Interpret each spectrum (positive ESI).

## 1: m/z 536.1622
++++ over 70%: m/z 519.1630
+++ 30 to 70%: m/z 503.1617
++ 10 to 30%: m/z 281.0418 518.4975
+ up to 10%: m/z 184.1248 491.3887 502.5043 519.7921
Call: Reads as siloxane background ion. A better scan would help confirm this. Estimated probability 0.93. Retention 771 s.

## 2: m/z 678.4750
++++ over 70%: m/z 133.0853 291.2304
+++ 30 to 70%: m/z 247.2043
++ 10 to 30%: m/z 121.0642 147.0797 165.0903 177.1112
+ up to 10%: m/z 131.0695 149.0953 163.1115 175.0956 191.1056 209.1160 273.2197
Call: [M+NH4]+ of C35H64O11; a weak lead is CCCCCCCCCc1ccc(OCCOCCOCCOCCOCCOCCOCCOCCOCCOCCO)cc1 or something close to it. Class: Phenol ethers. Estimated probability 0.53. Retention 783 s.
Chance of each structure for C35H64O11 [M+NH4]+: CCCCCCCCCc1ccc(OCCOCCOCCOCCOCCOCCOCCOCCOCCOCCO)cc1 18% | CC(C)CC(C)CC(C)c1ccc(OCCOCCOCCOCCOCCOCCOCCOCCOCCOCCO)cc1 6% | CCC(C)CCC(CC)c1ccc(OCCOCCOCCOCCOCCOCCOCCOCCOCCOCCO)cc1 6% | CCCCCCC(C)(C)c1ccc(OCCOCCOCCOCCOCCOCCOCCOCCOCCOCCO)cc1 4% | CC(C)CCCCCCc1ccc(OCCOCCOCCOCCOCCOCCOCCOCCOCCOCCO)cc1 3% | other 63%

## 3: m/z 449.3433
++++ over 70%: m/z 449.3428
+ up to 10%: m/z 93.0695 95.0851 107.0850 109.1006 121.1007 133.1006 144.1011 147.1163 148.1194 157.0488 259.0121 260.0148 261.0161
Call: Low-mass fragments fit 157.0488 C7H9O4+, 147.1163 C11H15+, 144.1011 C7H14NO2+, 133.1006 C10H13+, 121.1007 C9H13+, 107.0850 C8H11+, 95.0851 C7H11+, 93.0695 C7H9+. Formula: undetermined. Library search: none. Retention 827 s.

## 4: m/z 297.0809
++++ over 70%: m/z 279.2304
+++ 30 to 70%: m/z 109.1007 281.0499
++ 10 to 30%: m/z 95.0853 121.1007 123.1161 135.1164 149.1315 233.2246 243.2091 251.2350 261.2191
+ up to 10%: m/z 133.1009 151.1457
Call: Low-mass fragments fit 95.0853 C7H11+. Formula: undetermined. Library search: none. Retention 819 s.

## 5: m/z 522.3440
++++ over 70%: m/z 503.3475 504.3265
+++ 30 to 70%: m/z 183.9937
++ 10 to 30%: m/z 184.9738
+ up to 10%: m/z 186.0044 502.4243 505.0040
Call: Best ion formula, uncertain: C26H51NO7P+. What was isolated is the M+2 isotope of that ion. Retention 810 s.

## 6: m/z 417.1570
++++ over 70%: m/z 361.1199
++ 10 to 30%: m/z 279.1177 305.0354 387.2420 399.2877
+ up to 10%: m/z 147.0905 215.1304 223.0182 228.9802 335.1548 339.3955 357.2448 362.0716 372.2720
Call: Best ion formula, uncertain: C19H31O6P2+. A better scan would help confirm this. Some main peaks are unassigned, so the spectrum may be mixed. Retention 762 s.

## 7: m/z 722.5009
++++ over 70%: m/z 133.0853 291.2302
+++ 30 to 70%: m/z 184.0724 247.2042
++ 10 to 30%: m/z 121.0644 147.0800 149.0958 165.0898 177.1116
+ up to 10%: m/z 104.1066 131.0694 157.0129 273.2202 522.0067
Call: Low-mass fragments fit 157.0129 C6H5O5+, 149.0958 C10H13O+, 133.0853 C6H13O3+, 131.0694 C6H11O3+, 121.0644 C8H9O+, 104.1066 C5H14NO+. Candidate ion formulas, none certain: C37H72NO12+, score 0.65. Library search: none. Retention 802 s.

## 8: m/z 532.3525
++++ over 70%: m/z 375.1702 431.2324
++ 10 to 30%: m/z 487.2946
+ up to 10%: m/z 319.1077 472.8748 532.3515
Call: Mass differences fit C2H7N to 487.2946. Candidate ion formulas, none certain: C31H51NO4P+, score 0.13. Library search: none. Retention 806 s.

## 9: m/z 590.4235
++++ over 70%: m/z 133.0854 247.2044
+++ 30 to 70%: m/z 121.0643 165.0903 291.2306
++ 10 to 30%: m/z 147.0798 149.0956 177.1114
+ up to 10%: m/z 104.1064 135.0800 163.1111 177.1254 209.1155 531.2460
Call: [M+NH4]+ of C31H56O9; a weak lead is CCCCCCCCCc1ccc(OCCOCCOCCOCCOCCOCCOCCOCCO)cc1 or something close to it. Class: Phenol ethers. Estimated probability 0.52. Retention 810 s.
Chance of each structure for C31H56O9 [M+NH4]+: CCCCCCCCCc1ccc(OCCOCCOCCOCCOCCOCCOCCOCCO)cc1 25% | CCCCCCC(C)(C)c1ccc(OCCOCCOCCOCCOCCOCCOCCOCCO)cc1 8% | CCCCC(CCCC)c1ccc(OCCOCCOCCOCCOCCOCCOCCOCCO)cc1 4% | CCC(C)CCC(CC)c1ccc(OCCOCCOCCOCCOCCOCCOCCOCCO)cc1 4% | other 59%

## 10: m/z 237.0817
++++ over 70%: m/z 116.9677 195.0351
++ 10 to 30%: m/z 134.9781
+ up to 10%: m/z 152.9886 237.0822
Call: Likely calcium adduct ion: CaC8H21O3S+. Estimated probability 0.93. Retention 799 s.

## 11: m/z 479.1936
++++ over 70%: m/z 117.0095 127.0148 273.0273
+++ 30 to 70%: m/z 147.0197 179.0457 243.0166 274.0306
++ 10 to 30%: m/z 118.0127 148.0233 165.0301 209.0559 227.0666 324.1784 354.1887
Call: Best ion formula, uncertain: C21H37O8P2+. A better scan would help confirm this. Estimated probability 0.73. Retention 808 s.

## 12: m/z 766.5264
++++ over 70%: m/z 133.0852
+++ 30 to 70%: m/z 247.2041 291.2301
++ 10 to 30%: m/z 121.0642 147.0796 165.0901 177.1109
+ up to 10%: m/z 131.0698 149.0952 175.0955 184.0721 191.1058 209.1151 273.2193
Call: [M+NH4]+ of C39H72O13; a weak lead is CCCCCCCCCc1ccc(OCCOCCOCCOCCOCCOCCOCCOCCOCCOCCOCCOCCO)cc1 or something close to it. Class: Phenol ethers. Estimated probability 0.53. Retention 766 s.
Chance of each structure for C39H72O13 [M+NH4]+: CCCCCCCCCc1ccc(OCCOCCOCCOCCOCCOCCOCCOCCOCCOCCOCCOCCO)cc1 22% | CCC(C)CCC(CC)c1ccc(OCCOCCOCCOCCOCCOCCOCCOCCOCCOCCOCCOCCO)cc1 4% | CCCCCCC(C)(C)c1ccc(OCCOCCOCCOCCOCCOCCOCCOCCOCCOCCOCCOCCO)cc1 3% | other 71%

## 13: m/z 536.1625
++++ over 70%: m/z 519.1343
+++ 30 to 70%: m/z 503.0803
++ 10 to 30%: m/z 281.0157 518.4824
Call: Reads as siloxane background ion. A better scan would help confirm this. Estimated probability 0.93. Retention 831 s.

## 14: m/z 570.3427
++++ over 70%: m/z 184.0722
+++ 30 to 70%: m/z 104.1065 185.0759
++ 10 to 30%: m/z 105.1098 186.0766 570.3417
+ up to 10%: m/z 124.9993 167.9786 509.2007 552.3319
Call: A weak lead: LPC 22:6, C30H50NO7P, [M+H]+. What was isolated is the M+2 isotope of that ion. Estimated probability 0.69. Retention 757 s.

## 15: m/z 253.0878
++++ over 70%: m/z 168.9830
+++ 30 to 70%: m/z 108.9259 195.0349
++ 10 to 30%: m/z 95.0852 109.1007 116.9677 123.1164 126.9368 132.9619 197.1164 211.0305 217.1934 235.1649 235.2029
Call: Low-mass fragments fit 123.1164 C9H15+, 109.1007 C8H13+, 95.0852 C7H11+. Formula: undetermined. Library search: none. Retention 779 s.

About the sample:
Source: Mus musculus
Acquired on: LTQ Orbitrap Velos Pro
Preparation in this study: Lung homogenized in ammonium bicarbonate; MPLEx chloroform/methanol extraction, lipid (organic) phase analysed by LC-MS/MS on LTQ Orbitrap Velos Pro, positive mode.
Material: lung
Time: 1 days
Method: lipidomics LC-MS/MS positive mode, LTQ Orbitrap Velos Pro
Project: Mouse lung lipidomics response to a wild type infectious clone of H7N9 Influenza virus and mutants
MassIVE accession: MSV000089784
